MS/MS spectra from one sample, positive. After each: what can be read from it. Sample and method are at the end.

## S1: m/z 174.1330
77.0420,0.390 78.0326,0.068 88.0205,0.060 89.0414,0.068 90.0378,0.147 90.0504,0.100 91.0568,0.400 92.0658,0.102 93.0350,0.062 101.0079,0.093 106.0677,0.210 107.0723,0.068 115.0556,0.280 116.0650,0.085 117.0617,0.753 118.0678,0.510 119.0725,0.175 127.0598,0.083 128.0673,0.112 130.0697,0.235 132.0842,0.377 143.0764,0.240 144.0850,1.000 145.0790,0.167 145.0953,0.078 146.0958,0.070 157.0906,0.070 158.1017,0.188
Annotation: Best ion formula, uncertain: C9H20NS+. The call may need more than this one scan. RT = 4.4 min.
Peak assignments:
- 77.0420 C3H9S+ (loss of C6H11N)
- 90.0378 C3H8NS+ (loss of C6H12)
- 130.0697 C6H12NS+ (loss of C3H8)
- 132.0842 C6H14NS+ (loss of C3H6)
- 144.0850 C7H14NS+ (loss of C2H6)
- 158.1017 C8H16NS+ (loss of CH4)

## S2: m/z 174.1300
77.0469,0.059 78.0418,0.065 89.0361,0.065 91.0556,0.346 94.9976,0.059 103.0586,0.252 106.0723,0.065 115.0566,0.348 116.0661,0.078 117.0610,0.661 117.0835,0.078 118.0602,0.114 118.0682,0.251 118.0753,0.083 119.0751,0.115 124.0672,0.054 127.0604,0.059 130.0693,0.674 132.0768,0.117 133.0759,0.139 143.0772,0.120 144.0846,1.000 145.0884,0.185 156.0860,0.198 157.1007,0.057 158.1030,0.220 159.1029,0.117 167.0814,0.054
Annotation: Losses from the precursor: C3H9N to 115.0566. Small ions: 91.0556 C7H7+. Possible markers: 91.0556 (benzyl or tropylium). RT = 4.4 min

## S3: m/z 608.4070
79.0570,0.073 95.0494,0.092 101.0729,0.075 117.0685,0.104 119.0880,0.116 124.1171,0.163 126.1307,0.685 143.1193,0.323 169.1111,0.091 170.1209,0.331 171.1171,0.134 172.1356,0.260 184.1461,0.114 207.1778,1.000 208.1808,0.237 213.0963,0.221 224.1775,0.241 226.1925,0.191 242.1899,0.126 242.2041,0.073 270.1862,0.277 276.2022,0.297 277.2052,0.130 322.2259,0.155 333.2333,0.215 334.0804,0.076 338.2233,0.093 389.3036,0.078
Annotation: Small ions: 143.1193 C7H15N2O+. RT = 4.5 min

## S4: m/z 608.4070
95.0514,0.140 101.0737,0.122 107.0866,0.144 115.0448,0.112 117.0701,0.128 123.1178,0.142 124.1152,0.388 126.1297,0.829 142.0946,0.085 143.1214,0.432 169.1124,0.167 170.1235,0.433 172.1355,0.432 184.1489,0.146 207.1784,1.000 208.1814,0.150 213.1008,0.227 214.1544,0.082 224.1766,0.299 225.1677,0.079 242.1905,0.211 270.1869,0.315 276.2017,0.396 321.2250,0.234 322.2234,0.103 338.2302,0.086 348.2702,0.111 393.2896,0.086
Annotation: Small ions: 123.1178 C9H15+, 117.0701 C9H9+, 107.0866 C8H11+. RT = 4.5 min

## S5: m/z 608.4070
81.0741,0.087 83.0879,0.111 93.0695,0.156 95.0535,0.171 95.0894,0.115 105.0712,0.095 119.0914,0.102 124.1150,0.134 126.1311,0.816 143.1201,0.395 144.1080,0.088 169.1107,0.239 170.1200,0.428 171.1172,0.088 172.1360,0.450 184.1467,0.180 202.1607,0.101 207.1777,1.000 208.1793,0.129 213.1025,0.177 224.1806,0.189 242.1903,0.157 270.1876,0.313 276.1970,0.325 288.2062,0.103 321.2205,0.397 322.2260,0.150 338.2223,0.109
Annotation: Small ions: 105.0712 C8H9+. RT = 4.5 min

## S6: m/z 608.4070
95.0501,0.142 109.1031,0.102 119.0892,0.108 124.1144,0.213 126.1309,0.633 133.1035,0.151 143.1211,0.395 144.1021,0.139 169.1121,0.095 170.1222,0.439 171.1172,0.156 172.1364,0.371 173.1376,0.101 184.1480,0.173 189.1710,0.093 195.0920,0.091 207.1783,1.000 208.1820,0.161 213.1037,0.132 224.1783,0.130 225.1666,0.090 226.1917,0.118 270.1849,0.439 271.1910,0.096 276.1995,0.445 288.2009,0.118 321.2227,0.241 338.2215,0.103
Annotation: Small ions: 95.0501 C6H7O+. RT = 4.5 min

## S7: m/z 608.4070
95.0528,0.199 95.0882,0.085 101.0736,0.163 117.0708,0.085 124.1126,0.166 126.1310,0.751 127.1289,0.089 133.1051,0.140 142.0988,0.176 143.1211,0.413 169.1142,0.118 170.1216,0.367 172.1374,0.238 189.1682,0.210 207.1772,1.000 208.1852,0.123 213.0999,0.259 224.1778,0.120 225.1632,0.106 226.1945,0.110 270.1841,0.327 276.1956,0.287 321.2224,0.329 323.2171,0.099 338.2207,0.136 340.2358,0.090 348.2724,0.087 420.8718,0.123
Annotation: Small ions: 124.1126 C8H14N+, 117.0708 C9H9+. RT = 4.5 min

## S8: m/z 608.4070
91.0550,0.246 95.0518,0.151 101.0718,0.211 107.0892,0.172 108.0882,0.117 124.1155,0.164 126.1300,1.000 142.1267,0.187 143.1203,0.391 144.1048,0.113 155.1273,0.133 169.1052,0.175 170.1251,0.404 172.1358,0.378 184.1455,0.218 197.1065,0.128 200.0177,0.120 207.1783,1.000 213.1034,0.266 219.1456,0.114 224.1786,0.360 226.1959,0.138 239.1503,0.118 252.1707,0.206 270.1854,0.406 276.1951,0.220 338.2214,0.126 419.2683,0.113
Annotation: Small ions: 101.0718 C4H9N2O+, 91.0550 C7H7+. Possible markers: 91.0550 (benzyl or tropylium). RT = 4.5 min

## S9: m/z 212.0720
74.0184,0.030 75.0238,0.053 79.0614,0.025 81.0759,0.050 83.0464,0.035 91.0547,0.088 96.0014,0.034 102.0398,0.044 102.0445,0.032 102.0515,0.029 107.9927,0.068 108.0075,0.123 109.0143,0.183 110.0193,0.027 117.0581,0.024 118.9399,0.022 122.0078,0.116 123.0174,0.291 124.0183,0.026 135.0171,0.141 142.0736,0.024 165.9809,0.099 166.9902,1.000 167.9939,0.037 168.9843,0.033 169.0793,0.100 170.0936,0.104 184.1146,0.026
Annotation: Small ions: 91.0547 C7H7+. RT = 4.6 min

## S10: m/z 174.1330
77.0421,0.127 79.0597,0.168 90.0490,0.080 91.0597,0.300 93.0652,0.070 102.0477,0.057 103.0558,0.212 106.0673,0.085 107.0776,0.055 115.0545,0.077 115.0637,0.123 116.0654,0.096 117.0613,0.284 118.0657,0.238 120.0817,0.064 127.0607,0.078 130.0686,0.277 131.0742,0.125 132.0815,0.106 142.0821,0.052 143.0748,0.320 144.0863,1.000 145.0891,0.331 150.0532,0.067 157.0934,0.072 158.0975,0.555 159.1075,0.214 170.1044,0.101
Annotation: Not annotated. RT = 4.7 min

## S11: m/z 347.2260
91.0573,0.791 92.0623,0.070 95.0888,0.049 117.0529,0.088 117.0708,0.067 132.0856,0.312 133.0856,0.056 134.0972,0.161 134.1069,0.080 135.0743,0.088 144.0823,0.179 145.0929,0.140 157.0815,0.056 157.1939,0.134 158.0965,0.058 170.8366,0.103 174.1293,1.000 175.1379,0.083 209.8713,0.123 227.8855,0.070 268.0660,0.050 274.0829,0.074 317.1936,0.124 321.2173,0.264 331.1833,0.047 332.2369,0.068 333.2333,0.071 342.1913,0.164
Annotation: Best ion formula, uncertain: C22H27N4+. RT = 4.7 min

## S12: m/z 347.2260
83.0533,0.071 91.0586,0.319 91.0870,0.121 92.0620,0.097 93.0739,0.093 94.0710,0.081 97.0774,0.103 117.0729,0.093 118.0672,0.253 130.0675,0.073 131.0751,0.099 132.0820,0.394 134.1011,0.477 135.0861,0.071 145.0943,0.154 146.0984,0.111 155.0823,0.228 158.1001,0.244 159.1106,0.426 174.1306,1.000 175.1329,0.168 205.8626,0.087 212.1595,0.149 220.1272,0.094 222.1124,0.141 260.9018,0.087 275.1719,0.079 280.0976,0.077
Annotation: Small ions: 132.0820 C9H10N+, 97.0774 C5H9N2+, 91.0870 C3H11N2O+. RT = 4.7 min

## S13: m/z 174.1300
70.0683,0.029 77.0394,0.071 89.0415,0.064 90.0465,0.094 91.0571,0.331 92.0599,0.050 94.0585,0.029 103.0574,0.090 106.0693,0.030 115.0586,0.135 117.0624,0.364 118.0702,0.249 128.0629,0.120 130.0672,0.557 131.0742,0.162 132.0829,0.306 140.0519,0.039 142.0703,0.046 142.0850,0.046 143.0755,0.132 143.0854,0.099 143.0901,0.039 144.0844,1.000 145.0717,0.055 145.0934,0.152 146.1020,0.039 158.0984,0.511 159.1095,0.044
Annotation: Losses from the precursor: C3H6 to 132.0829. Small ions: 77.0394 C6H5+. RT = 4.7 min

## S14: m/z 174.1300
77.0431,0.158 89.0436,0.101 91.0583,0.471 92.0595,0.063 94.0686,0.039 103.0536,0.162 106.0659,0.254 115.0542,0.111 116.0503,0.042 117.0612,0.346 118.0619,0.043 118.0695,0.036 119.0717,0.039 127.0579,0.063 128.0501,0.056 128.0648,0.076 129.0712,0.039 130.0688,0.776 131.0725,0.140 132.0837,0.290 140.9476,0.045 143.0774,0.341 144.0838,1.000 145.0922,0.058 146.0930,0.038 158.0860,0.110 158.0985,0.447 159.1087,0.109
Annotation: Losses from the precursor: C3H6 to 132.0837, C5H8 to 106.0659. Small ions: 106.0659 C7H8N+. RT = 4.7 min

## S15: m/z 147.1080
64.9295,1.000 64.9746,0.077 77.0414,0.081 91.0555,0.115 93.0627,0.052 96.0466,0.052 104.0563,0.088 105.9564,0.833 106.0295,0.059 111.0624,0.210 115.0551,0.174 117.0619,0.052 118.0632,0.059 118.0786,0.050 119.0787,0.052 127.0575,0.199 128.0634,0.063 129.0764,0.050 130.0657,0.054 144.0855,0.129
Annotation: Unassigned. RT = 4.7 min

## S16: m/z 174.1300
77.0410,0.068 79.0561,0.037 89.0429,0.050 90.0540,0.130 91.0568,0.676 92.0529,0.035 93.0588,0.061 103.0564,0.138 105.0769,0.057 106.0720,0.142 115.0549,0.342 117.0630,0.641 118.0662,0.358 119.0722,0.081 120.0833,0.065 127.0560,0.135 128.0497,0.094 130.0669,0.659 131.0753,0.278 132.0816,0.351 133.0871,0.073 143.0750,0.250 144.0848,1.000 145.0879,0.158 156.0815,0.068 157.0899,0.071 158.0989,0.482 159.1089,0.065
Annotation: Best ion formula, uncertain: C12H16N+. A better scan would help confirm this. Some main peaks are unassigned, so the spectrum may be mixed. RT = 4.7 min

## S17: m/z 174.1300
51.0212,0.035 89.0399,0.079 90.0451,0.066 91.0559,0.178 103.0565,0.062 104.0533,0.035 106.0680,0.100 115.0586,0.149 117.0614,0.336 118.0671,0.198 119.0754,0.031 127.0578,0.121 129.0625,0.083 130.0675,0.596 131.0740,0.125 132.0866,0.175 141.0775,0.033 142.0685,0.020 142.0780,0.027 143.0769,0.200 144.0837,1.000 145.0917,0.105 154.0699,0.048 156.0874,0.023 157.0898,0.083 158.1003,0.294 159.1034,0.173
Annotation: Best ion formula, uncertain: C12H16N+. A better scan would help confirm this. Some main peaks are unassigned, so the spectrum may be mixed. RT = 4.7 min

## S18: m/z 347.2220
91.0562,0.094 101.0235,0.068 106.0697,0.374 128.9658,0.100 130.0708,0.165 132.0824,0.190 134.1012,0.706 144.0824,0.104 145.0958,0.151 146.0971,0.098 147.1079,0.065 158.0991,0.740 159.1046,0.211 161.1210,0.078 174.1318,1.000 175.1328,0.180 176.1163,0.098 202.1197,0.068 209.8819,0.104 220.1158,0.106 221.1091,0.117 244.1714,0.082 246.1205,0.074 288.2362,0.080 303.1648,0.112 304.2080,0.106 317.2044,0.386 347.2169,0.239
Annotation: Small ions: 146.0971 C10H12N+, 144.0824 C10H10N+, 132.0824 C9H10N+, 101.0235 C4H5O3+. RT = 4.7 min

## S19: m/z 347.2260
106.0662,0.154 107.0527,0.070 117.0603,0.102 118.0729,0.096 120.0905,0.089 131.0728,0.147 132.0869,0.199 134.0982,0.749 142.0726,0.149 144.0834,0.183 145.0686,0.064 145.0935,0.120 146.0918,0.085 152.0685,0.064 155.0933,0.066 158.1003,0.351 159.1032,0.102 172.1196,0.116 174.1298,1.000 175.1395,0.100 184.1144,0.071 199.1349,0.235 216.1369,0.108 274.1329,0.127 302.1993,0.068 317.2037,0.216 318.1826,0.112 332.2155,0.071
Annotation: Best ion formula, uncertain: C22H27N4+. RT = 4.8 min

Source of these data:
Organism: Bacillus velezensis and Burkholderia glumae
Instrument: Xevo G2 Q-Tof
Preparation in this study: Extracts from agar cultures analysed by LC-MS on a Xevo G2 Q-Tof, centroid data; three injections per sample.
Run details: setting: co-culture zone, pathogen side; treatment: co-culture with B. glumae
Study: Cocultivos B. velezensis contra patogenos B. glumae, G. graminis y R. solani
